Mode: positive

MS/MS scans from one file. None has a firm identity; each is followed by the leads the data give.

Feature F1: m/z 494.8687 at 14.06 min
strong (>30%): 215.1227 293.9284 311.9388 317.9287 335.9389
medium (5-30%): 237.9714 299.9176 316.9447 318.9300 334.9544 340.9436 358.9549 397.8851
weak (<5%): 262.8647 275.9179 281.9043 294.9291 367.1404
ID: Likely inorganic or metal-containing ion. Confidence 0.65.

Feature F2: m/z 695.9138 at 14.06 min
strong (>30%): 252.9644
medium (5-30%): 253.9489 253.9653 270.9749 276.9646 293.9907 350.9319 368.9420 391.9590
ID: Likely inorganic or metal-containing ion. Confidence 0.80.

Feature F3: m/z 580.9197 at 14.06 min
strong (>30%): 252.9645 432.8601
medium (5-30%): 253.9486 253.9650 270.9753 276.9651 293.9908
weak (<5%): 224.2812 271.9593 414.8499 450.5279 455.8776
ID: Likely inorganic or metal-containing ion. Confidence 0.65.

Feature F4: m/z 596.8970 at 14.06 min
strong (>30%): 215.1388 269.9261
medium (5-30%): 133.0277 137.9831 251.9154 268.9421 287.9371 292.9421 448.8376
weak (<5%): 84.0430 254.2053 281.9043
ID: Likely inorganic or metal-containing ion. Confidence 0.65.

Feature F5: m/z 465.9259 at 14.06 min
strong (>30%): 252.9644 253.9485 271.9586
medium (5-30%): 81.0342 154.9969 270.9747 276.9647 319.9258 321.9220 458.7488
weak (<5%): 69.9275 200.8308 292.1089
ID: Likely inorganic or metal-containing ion. Confidence 0.80.

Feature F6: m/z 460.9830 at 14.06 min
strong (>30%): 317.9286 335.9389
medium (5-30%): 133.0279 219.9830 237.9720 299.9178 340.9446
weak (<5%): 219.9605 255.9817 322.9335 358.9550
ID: Likely inorganic or metal-containing ion. Confidence 0.65.

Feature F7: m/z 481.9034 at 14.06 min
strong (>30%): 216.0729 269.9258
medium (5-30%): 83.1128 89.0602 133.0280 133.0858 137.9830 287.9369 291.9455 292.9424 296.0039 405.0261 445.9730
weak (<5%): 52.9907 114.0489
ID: By mass alone: 133.0858 C6H13O3+, 89.0602 C4H9O2+. No formula scored well. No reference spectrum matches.

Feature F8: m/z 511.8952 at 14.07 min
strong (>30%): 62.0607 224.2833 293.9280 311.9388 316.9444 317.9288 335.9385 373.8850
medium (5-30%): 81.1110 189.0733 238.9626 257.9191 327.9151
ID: Likely inorganic or metal-containing ion. Confidence 0.65.
